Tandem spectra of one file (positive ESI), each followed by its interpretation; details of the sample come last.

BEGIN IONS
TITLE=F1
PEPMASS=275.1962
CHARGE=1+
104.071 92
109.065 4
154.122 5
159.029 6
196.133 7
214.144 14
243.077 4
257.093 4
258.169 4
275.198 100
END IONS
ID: [M+H]+ of C13H26N2O4; a weak lead is Adelmidrol, O=C(CCCCCCCC(=O)NCCO)NCCO or something close to it. This scan alone may not settle the call. Eluted at 190 s.
Candidates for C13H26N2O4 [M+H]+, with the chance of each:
Adelmidrol, O=C(CCCCCCCC(=O)NCCO)NCCO (0.19)
O=C(O)CCCCCCCC(=O)NCCNCCO (in silico) (0.05)
other (0.76)
Peak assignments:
104.071: C4H10NO2+
109.065: C7H9O+
154.122: C9H16NO+
196.133: C11H18NO2+
214.144: C11H20NO3+
275.198: C13H27N2O4+ precursor

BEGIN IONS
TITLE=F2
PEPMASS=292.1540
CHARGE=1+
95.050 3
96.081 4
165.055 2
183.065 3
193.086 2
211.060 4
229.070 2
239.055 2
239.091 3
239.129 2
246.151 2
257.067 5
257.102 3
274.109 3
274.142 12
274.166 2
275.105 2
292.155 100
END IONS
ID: C16H22NO4+; most likely C16H21NO4 as [M+H]+. No structure assigned. Eluted at 113 s.

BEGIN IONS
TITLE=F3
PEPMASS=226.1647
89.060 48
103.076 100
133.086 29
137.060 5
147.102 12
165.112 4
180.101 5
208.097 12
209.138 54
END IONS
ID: Likely COCCOCCOCCOCCO (C9H20O5, [M+NH4]+). Likely class: Organooxygen compounds. Eluted at 167 s.
Candidates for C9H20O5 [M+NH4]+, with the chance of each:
COCCOCCOCCOCCO (0.70)
other (0.30)
Peak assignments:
89.060: C4H9O2+
103.076: C5H11O2+
133.086: C6H13O3+
147.102: C7H15O3+
165.112: C7H17O4+
209.138: C9H21O5+

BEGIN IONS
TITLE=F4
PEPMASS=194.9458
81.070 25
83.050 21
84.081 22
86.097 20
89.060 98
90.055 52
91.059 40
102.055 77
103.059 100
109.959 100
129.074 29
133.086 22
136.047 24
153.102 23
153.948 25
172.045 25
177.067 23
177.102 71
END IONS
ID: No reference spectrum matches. Formula: undetermined. Eluted at 36 s.

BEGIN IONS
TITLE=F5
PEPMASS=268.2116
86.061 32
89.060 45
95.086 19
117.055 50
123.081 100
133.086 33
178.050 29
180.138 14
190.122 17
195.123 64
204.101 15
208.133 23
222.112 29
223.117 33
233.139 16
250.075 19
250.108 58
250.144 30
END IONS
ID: Ion formula probably C12H30NO5+. This spectrum alone may not be enough to confirm it. Eluted at 226 s.
Peak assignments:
89.060: C4H9O2+
95.086: C7H11+
117.055: C5H9O3+
123.081: C8H11O+
133.086: C6H13O3+
180.138: C11H18NO+
195.123: C8H19O5+

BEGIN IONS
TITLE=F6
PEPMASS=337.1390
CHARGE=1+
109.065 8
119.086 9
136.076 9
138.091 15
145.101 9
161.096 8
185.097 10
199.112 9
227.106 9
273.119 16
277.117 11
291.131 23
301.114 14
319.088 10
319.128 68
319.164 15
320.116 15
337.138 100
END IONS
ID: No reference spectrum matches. Formula: undetermined. Losses from the precursor: H2O to 319.128. Fragments with one fitting formula: 145.101 C11H13+, 138.091 C8H12NO+, 136.076 C8H10NO+, 119.086 C9H11+, 109.065 C7H9O+. Eluted at 184 s.

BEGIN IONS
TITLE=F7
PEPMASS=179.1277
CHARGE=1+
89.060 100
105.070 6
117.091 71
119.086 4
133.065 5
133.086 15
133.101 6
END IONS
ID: [M+H]+ of C8H18O4; a weak lead is 2-[2-(2-Ethoxyethoxy)ethoxy]ethanol, CCOCCOCCOCCO or something close to it. Eluted at 178 s.
Candidates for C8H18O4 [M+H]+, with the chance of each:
2-[2-(2-Ethoxyethoxy)ethoxy]ethanol, CCOCCOCCOCCO (0.28)
other (0.72)
Peak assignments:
89.060: C4H9O2+
117.091: C6H13O2+
133.086: C6H13O3+

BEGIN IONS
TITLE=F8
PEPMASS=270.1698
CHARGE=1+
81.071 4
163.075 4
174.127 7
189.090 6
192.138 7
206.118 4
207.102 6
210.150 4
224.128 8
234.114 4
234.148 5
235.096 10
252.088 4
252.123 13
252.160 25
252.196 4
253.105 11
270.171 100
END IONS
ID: Ion formula probably C14H24NO4+. Eluted at 211 s.
Peak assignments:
81.071: C6H9+
174.127: C12H16N+
192.138: C12H18NO+
206.118: C12H16NO2+
207.102: C12H15O3+
210.150: C12H20NO2+
224.128: C12H18NO3+
252.160: C14H22NO3+
270.171: C14H24NO4+ precursor

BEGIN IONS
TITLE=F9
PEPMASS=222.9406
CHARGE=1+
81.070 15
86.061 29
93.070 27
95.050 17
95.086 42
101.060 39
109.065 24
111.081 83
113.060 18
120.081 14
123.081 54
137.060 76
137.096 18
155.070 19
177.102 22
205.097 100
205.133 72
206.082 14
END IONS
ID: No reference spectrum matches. Formula: undetermined. Eluted at 36 s.

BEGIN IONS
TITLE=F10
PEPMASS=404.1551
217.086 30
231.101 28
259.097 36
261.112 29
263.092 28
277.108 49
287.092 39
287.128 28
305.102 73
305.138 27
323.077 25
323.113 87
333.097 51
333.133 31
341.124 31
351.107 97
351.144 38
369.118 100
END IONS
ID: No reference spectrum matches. Candidate ion formulas, none certain: C17H26NO10+ 0.64. If C17H26NO10+: fragment formulas: 369.118 C17H21O9+, 351.107 C17H19O8+, 341.124 C16H21O8+, 333.097 C17H17O7+, 323.113 C16H19O7+, 323.077 C15H15O8+, 305.102 C16H17O6+, 287.092 C16H15O5+, 277.108 C15H17O5+, 263.092 C14H15O5+, 261.112 C15H17O4+, 259.097 C15H15O4+, 231.101 C14H15O3+, 217.086 C13H13O3+. Losses from the precursor: H2O + NH3 to 369.118. Eluted at 177 s.

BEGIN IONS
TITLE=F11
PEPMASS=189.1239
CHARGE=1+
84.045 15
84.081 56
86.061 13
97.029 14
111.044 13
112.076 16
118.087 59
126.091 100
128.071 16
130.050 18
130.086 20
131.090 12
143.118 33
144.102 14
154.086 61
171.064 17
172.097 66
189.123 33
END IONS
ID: C8H17N2O3+; most likely C8H16N2O3 as [M+H]+. No structure assigned. Eluted at 51 s.
Peak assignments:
84.045: C4H6NO+
84.081: C5H10N+
86.061: C4H8NO+
97.029: C5H5O2+
111.044: C6H7O2+
112.076: C6H10NO+
118.087: C5H12NO2+
126.091: C7H12NO+
128.071: C6H10NO2+
130.050: C5H8NO3+
130.086: C6H12NO2+
143.118: C7H15N2O+
144.102: C7H14NO2+
154.086: C8H12NO2+
172.097: C8H14NO3+
189.123: C8H17N2O3+ precursor

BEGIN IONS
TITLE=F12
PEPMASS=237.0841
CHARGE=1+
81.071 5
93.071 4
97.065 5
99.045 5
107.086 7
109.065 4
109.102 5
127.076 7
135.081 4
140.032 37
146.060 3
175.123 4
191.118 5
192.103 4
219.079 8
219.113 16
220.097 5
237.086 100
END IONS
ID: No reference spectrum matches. Formula: undetermined. Fragments with one fitting formula: 127.076 C7H11O2+, 109.065 C7H9O+, 99.045 C5H7O2+, 97.065 C6H9O+. Eluted at 83 s.

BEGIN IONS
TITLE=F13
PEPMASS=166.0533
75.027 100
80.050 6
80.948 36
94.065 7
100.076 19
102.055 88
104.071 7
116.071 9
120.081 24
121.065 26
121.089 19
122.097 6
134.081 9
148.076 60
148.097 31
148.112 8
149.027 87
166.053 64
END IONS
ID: Tentatively Methionine sulfoxide, C[S+]([O-])CCC(N)C(=O)O (C5H11NO3S, [M+H]+). This spectrum alone may not be enough to confirm it. Eluted at 36 s.
Candidates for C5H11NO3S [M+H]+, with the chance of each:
Methionine sulfoxide, C[S+]([O-])CCC(N)C(=O)O (0.61)
other (0.39)
Peak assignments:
75.027: C3H7S+
80.050: C5H6N+
100.076: C5H10NO+
102.055: C4H8NO2+
104.071: C4H10NO2+
116.071: C5H10NO2+
134.081: C5H12NO3+
149.027: C5H9O3S+
166.053: C5H12NO3S+ precursor

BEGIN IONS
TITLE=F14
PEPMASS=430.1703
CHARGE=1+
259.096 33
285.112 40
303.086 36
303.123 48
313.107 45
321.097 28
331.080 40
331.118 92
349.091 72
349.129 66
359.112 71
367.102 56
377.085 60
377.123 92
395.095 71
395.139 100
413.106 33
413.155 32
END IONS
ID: C19H28NO10+; most likely C19H24O10 as [M+NH4]+. No structure assigned. Eluted at 163 s.
Peak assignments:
285.112: C17H17O4+
303.086: C16H15O6+
303.123: C17H19O5+
313.107: C18H17O5+
321.097: C16H17O7+
331.118: C18H19O6+
349.129: C18H21O7+
359.112: C19H19O7+
367.102: C17H19O9+
377.123: C19H21O8+

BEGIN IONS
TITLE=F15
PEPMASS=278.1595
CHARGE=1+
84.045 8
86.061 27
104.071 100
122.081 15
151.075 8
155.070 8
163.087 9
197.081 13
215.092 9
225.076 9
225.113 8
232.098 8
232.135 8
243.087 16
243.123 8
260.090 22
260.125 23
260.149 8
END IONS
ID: Ion formula probably C12H24NO6+. Eluted at 181 s.
Peak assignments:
84.045: C4H6NO+
86.061: C4H8NO+
104.071: C4H10NO2+
122.081: C4H12NO3+
151.075: C9H11O2+
197.081: C10H13O4+
215.092: C10H15O5+
225.113: C12H17O4+
243.123: C12H19O5+

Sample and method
Source given for the study: environmental samples
Mass spectrometer: Q Exactive
Run details: method: C18 reverse phase, Q Exactive; extract: solid phase extraction (PPL), methanol elution; depth (m): 10; setting: reef; material: seawater dissolved organic matter
Project: DOM samples from Aruba 2019
